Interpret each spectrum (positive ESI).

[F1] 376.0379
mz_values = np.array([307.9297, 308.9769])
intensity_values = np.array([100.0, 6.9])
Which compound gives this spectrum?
Likely inorganic or metal-containing ion. This scan alone may not settle the call. Retention time: 1062 s. Collision energy 35.

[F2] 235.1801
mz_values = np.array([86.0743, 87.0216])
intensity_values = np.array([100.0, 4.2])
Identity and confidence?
Best ion formula, uncertain: C14H23N2O+. Some main peaks are unassigned, so the spectrum may be mixed. Retention time: 1064 s. Collision energy 35.

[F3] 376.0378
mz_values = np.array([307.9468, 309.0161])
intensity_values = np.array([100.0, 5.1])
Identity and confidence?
Likely inorganic or metal-containing ion. This scan alone may not settle the call. Retention time: 1064 s. Collision energy 35.

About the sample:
Source given for the study: Cucurbita maxima
Acquired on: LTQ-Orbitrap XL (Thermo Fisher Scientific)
This injection: isolate: KDRI2022_SE67_CM0001; treatment: boiled; tissue: fruit; organism: Cucurbita maxima
Dataset: LC-MS analysis of boiled squash
